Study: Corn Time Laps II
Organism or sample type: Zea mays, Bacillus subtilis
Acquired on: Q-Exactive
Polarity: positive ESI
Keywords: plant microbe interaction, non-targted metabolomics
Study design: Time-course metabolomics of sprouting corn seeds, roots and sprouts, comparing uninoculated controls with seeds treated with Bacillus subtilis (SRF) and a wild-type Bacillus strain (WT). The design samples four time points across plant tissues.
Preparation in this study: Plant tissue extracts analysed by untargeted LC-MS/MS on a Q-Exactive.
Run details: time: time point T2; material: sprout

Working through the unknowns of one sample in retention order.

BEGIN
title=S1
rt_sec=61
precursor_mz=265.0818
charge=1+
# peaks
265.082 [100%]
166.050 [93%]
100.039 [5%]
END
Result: Likely formula C12H12N2O5 ([M+H]+, ion C12H13N2O5+).
Peaks: 100.039 = C4H6NO2+; 166.050 = C8H8NO3+ (C4H5NO2 lost); 265.082 = C12H13N2O5+ precursor

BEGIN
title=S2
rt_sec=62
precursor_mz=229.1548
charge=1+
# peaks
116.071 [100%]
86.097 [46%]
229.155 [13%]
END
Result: Likely formula C11H20N2O3 ([M+H]+, ion C11H21N2O3+). Likely class: Carboxylic acids and derivatives.
Peaks: 86.097 = C5H12N+; 116.071 = C5H10NO2+; 229.155 = C11H21N2O3+ precursor
Ranked candidates for C11H20N2O3 [M+H]+: H-Ile-Pro-OH, CCC(C)C(N)C(=O)N1CCCC1C(=O)O (29%); Leucylproline, CC(C)CC(N)C(=O)N1CCCC1C(=O)O (17%); something else (54%)

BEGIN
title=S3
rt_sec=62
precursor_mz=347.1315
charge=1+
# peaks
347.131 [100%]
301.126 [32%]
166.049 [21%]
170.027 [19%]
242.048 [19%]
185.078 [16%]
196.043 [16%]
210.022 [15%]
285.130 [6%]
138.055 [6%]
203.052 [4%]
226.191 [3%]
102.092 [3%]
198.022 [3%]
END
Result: The ion is C13H24NaO9+. A better scan would help confirm this.

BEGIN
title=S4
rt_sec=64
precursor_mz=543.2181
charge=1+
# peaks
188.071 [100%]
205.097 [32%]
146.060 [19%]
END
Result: Candidate ion formulas, none certain: C24H35N2O12+, score 0.63. If C24H35N2O12+: fragments: 205.097 C11H13N2O2+, 188.071 C11H10NO2+, 146.060 C9H8NO+. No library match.

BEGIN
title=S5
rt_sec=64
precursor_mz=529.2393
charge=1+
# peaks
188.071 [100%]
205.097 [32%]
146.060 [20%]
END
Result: Candidate ion formulas, none certain: C24H37N2O11+, score 0.44. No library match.

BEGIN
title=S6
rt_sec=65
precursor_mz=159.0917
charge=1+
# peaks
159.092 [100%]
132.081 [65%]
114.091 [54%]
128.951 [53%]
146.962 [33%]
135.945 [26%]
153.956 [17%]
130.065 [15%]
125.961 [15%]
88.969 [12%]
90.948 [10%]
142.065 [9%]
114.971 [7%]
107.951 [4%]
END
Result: The ion is C10H11N2+. Some main peaks are unassigned, so the spectrum may be mixed.

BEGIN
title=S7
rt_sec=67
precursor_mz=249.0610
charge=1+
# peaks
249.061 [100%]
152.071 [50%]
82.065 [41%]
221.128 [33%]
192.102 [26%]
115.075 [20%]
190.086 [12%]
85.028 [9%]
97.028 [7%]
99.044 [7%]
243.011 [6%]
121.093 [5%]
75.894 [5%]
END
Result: The ion is C9H13O8+. A better scan would help confirm this.

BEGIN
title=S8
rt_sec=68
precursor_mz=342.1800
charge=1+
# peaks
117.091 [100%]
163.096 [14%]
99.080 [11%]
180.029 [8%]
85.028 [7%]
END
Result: Fragments with one fitting formula: 117.091 C6H13O2+, 99.080 C6H11O+, 85.028 C4H5O2+. No confident formula. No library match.

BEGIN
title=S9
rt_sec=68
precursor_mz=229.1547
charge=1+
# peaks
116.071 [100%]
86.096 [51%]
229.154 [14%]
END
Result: [M+H]+ of C11H20N2O3; a weak lead is H-Ile-Pro-OH, CCC(C)C(N)C(=O)N1CCCC1C(=O)O or something close to it. Likely class: Carboxylic acids and derivatives.
Peaks: 86.096 = C5H12N+; 116.071 = C5H10NO2+; 229.154 = C11H21N2O3+ precursor
Ranked candidates for C11H20N2O3 [M+H]+: H-Ile-Pro-OH, CCC(C)C(N)C(=O)N1CCCC1C(=O)O (47%); Leucylproline, CC(C)CC(N)C(=O)N1CCCC1C(=O)O (22%); something else (31%)

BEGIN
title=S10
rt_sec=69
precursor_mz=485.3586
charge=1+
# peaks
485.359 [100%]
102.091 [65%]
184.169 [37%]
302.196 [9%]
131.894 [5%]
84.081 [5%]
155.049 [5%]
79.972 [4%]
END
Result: [M+H]+ of C26H48N2O6; best candidate, uncertain: CC1(C)CC(OC(=O)CCC(=O)OC2CC(C)(C)N(CCO)C(C)(C)C2)CC(C)(C)N1CCO.
Peaks: 84.081 = C5H10N+; 102.091 = C5H12NO+; 155.049 = C11H7O+; 184.169 = C11H22NO+; 302.196 = C15H28NO5+; 485.359 = C26H49N2O6+ precursor
Ranked candidates for C26H48N2O6 [M+H]+: CC1(C)CC(OC(=O)CCC(=O)OC2CC(C)(C)N(CCO)C(C)(C)C2)CC(C)(C)N1CCO (66%); CCON1C(C)(C)CC(OC(=O)CCC(=O)OC2CC(C)(C)N(OCC)C(C)(C)C2)CC1(C)C (5%); something else (29%)

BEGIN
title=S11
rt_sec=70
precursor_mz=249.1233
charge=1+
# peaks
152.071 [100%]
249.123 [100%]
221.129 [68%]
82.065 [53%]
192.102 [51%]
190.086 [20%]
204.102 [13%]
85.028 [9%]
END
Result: Likely formula C13H16N2O3 ([M+H]+, ion C13H17N2O3+).
Peaks: 82.065 = C5H8N+; 85.028 = C4H5O2+; 152.071 = C8H10NO2+ (C5H7NO lost); 190.086 = C11H12NO2+ (C2H5NO lost); 192.102 = C11H14NO2+ (C2H3NO lost); 204.102 = C12H14NO2+ (CH3NO lost); 221.129 = C12H17N2O2+ (CO lost); 249.123 = C13H17N2O3+ precursor

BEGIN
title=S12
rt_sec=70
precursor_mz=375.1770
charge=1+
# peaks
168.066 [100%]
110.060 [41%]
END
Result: Tentative composition C16H27N2O8+. A better scan would help confirm this.
Peaks: 110.060 = C6H8NO+; 168.066 = C8H10NO3+

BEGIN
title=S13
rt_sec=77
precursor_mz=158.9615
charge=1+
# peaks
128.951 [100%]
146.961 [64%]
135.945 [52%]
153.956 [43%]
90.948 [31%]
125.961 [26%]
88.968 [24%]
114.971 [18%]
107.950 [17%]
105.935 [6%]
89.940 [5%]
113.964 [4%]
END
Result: Reads as inorganic or metal-containing ion.

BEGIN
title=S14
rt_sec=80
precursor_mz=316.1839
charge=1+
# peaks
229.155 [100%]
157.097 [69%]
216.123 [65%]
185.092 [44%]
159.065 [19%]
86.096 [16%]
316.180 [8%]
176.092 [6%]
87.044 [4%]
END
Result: Fragments with one fitting formula: 86.096 C5H12N+. No confident formula. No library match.

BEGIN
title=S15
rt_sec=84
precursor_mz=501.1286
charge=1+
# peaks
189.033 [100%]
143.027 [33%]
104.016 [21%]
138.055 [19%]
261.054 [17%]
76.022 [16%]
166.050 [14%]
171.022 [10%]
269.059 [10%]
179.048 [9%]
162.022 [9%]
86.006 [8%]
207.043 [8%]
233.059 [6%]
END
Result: Tentative composition C19H25N4O10S+.
Peaks: 76.022 = C2H6NS+; 86.006 = C3H4NS+; 104.016 = C3H6NOS+; 138.055 = C7H8NO2+; 143.027 = C5H7N2OS+; 162.022 = C5H8NO3S+; 166.050 = C8H8NO3+

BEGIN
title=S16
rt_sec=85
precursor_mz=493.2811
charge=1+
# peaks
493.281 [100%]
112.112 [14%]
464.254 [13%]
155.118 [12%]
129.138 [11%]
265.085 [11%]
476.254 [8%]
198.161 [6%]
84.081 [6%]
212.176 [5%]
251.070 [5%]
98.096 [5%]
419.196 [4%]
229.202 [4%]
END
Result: [M+H]+ of C28H36N4O4; a weak lead is O=C1C2c3cc(ccc3OC2c2ccc(O)cc2)C2CC(O)=NCCCN1CCCCNCCCN2 or something close to it. Likely class: 2-arylbenzofuran flavonoids.
Peaks: 84.081 = C5H10N+; 98.096 = C6H12N+; 112.112 = C7H14N+; 129.138 = C7H17N2+; 155.118 = C8H15N2O+; 198.161 = C10H20N3O+; 212.176 = C11H22N3O+; 229.202 = C11H25N4O+; 251.070 = C16H11O3+; 265.085 = C17H13O3+; 419.196 = C25H27N2O4+ (C3H10N2 lost); 464.254 = C27H34N3O4+ (CH3N lost); 476.254 = C28H34N3O4+ (NH3 lost); 493.281 = C28H37N4O4+ precursor
Ranked candidates for C28H36N4O4 [M+H]+: O=C1C2c3cc(ccc3OC2c2ccc(O)cc2)C2CC(O)=NCCCN1CCCCNCCCN2 (42%); O=C1CC2NCCCNCCCCN(CCCN1)C(=O)C1c3c(cccc32)OC1c1ccc(O)cc1 (13%); O=C1CC2NCCCNCCCCN(CCCN1)C(=O)C=Cc1ccc(O)c(c1)Oc1ccc2cc1 (6%); something else (39%)

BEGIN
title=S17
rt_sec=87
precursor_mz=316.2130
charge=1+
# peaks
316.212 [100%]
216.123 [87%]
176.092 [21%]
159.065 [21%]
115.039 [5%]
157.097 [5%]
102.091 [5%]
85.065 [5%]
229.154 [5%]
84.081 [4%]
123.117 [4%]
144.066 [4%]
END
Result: [M+H]+ of C16H29NO5; best candidate, uncertain: COC(=O)CCC(=O)OCCN1C(C)(C)CC(O)CC1(C)C.
Peaks: 84.081 = C5H10N+; 85.065 = C5H9O+; 102.091 = C5H12NO+; 115.039 = C5H7O3+; 123.117 = C9H15+; 144.066 = C6H10NO3+; 159.065 = C7H11O4+; 176.092 = C7H14NO4+; 216.123 = C10H18NO4+; 316.212 = C16H30NO5+ precursor
Ranked candidates for C16H29NO5 [M+H]+: COC(=O)CCC(=O)OCCN1C(C)(C)CC(O)CC1(C)C (66%); C=C(CC(=O)OC)OOCCN1C(C)(C)CC(O)CC1(C)C (6%); COC(=O)CCC(=O)OCCN1C(C)(C)CCC(O)C1(C)C (3%); something else (25%)

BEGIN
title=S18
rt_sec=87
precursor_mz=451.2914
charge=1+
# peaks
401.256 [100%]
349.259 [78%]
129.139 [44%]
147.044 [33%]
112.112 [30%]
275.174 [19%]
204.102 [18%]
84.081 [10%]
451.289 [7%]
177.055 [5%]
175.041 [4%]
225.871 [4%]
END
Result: Fragments with one fitting formula: 129.139 C7H17N2+, 112.112 C7H14N+, 84.081 C5H10N+. Candidate ion formulas, none certain: C23H39N4O5+, score 0.36. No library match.

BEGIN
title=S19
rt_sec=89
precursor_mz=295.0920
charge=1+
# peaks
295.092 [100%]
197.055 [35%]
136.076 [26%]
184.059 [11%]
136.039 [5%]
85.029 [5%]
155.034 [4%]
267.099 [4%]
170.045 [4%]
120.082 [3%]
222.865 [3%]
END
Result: The ion is C13H15N2O6+. A better scan would help confirm this.
Peaks: 85.029 = C4H5O2+; 120.082 = C8H10N+; 136.039 = C7H6NO2+; 136.076 = C8H10NO+; 155.034 = C7H7O4+; 170.045 = C7H8NO4+; 197.055 = C8H9N2O4+ (C5H6O2 lost); 267.099 = C12H15N2O5+ (CO lost); 295.092 = C13H15N2O6+ precursor

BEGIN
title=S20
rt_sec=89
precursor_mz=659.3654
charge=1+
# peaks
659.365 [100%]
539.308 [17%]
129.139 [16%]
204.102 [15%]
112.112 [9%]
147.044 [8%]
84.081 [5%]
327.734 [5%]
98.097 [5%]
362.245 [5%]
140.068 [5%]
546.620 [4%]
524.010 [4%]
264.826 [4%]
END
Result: Likely formula C34H50N4O9 ([M+H]+, ion C34H51N4O9+). A better scan would help confirm this.
Peaks: 84.081 = C5H10N+; 98.097 = C6H12N+; 112.112 = C7H14N+; 129.139 = C7H17N2+; 147.044 = C9H7O2+; 204.102 = C12H14NO2+; 362.245 = C20H32N3O3+; 539.308 = C26H43N4O8+; 659.365 = C34H51N4O9+ precursor

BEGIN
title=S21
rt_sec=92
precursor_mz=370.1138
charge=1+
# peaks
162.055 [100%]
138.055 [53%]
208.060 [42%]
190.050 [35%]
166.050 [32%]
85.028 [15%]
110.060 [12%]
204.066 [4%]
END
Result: Likely formula C16H19NO9 ([M+H]+, ion C16H20NO9+).
Peaks: 85.028 = C4H5O2+; 110.060 = C6H8NO+; 138.055 = C7H8NO2+; 162.055 = C9H8NO2+; 166.050 = C8H8NO3+; 190.050 = C10H8NO3+; 204.066 = C11H10NO3+; 208.060 = C10H10NO4+

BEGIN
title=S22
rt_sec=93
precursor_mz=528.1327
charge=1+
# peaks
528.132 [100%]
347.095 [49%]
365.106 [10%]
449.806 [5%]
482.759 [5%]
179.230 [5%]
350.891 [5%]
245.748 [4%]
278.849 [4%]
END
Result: Tentative composition C29H23ClN3O5+.
Peaks: 347.095 = C21H16ClN2O+; 528.132 = C29H23ClN3O5+ precursor
Ranked candidates for C29H22ClN3O5 [M+H]+: COc1cc(C(Cc2ccccc2)C(=O)Nc2ccc(C(=O)O)cc2)[n+]([O-])cc1-c1cc(Cl)ccc1C#N (46%); COc1cc[n+]([O-])cc1-c1cc(Cl)cc(C(Cc2ccccc2)C(=O)Nc2ccc(C(=O)O)cc2)c1C#N (4%); something else (50%)

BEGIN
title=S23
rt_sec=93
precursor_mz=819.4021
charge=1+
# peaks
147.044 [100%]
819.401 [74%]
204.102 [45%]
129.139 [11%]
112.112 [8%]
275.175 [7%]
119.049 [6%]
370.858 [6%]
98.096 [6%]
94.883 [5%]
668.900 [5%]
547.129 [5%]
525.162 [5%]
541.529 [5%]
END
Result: Fragments with one fitting formula: 129.139 C7H17N2+, 112.112 C7H14N+, 98.096 C6H12N+. No confident formula. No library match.

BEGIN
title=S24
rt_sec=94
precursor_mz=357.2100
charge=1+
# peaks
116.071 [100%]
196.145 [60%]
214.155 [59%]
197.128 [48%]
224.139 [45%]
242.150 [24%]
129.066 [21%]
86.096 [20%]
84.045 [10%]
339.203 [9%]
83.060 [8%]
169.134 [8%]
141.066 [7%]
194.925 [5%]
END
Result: Fragments with one fitting formula: 169.134 C9H17N2O+, 141.066 C6H9N2O2+, 129.066 C5H9N2O2+, 116.071 C5H10NO2+, 86.096 C5H12N+, 84.045 C4H6NO+, 83.060 C4H7N2+. No confident formula. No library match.

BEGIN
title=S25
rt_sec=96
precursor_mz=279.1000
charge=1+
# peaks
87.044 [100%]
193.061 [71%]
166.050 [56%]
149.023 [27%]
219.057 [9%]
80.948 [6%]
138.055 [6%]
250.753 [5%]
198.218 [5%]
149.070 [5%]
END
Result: Fragments with one fitting formula: 87.044 C4H7O2+. Candidate ion formulas, none certain: C10H19N2O5S+, score 0.15. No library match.

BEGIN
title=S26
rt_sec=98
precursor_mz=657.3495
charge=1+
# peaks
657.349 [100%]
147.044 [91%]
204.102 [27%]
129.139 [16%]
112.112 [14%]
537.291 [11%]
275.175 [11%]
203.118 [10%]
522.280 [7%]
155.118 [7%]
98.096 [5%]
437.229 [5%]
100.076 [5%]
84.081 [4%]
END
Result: Tentative composition C34H49N4O9+.
Peaks: 84.081 = C5H10N+; 98.096 = C6H12N+; 100.076 = C5H10NO+; 112.112 = C7H14N+; 129.139 = C7H17N2+; 147.044 = C9H7O2+; 155.118 = C8H15N2O+; 203.118 = C12H15N2O+; 204.102 = C12H14NO2+; 275.175 = C16H23N2O2+; 437.229 = C22H33N2O7+; 522.280 = C26H40N3O8+; 537.291 = C26H41N4O8+; 657.349 = C34H49N4O9+ precursor
Ranked candidates for C34H48N4O9 [M+H]+: O=C1CC(c2ccc(O)cc2)NCCCNCCCCN(C(=O)C=Cc2ccc(OC3OC(CO)C(O)C(O)C3O)cc2)CCCN1 (in silico) (11%); O=C1CC(c2ccc(OC3OC(CO)C(O)C(O)C3O)cc2)NCCCNCCCCN(C(=O)C=Cc2ccc(O)cc2)CCCN1 (in silico) (3%); something else (86%)

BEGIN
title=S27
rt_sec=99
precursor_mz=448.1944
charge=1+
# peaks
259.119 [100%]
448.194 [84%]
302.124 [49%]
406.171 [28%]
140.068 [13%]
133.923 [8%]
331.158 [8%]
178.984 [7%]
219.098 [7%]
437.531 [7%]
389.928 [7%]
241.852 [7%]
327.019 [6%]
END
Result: [M+H]+ of C19H25N7O6; best candidate, uncertain: NC1=NC2NCC(CNc3ccc(C(=O)NC(CCC(=O)O)C(=O)O)cc3)NC2C(=O)N1. Likely class: Carboxylic acids and derivatives. A better scan would help confirm this.
Peaks: 259.119 = C13H15N4O2+; 302.124 = C14H16N5O3+; 406.171 = C18H24N5O6+ (CH2N2 lost); 448.194 = C19H26N7O6+ precursor
Ranked candidates for C19H25N7O6 [M+H]+: NC1=NC2NCC(CNc3ccc(C(=O)NC(CCC(=O)O)C(=O)O)cc3)NC2C(=O)N1 (52%); something else (48%)

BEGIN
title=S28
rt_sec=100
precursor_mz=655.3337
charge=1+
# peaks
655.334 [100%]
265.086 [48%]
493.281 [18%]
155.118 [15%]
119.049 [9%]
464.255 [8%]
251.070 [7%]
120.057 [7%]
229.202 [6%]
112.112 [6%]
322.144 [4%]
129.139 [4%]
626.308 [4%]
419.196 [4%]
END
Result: Likely formula C34H46N4O9 ([M+H]+, ion C34H47N4O9+).
Peaks: 112.112 = C7H14N+; 119.049 = C8H7O+; 120.057 = C8H8O+•; 129.139 = C7H17N2+; 155.118 = C8H15N2O+; 229.202 = C11H25N4O+; 251.070 = C16H11O3+; 265.086 = C17H13O3+; 322.144 = C20H20NO3+; 419.196 = C25H27N2O4+; 464.255 = C27H34N3O4+; 493.281 = C28H37N4O4+; 626.308 = C33H44N3O9+ (CH3N lost); 655.334 = C34H47N4O9+ precursor

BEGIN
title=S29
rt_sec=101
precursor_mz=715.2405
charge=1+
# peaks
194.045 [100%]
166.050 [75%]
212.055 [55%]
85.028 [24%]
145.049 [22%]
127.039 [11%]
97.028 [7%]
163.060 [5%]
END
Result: [M+NH4]+ of C27H39NO20; a weak lead is HMBOA dihexose, COc1ccc2c(c1)OC(OC1OC(CO)C(O)C(OC3OC(CO)C(OC4OC(CO)C(O)C(O)C4O)C(O)C3O)C1O)C(=O)N2O or something close to it. Likely class: Benzoxazines.
Peaks: 85.028 = C4H5O2+; 97.028 = C5H5O2+; 127.039 = C6H7O3+; 145.049 = C6H9O4+; 163.060 = C6H11O5+; 166.050 = C8H8NO3+; 194.045 = C9H8NO4+; 212.055 = C9H10NO5+
Ranked candidates for C27H39NO20 [M+NH4]+: HMBOA dihexose, COc1ccc2c(c1)OC(OC1OC(CO)C(O)C(OC3OC(CO)C(OC4OC(CO)C(O)C(O)C4O)C(O)C3O)C1O)C(=O)N2O (23%); something else (77%)
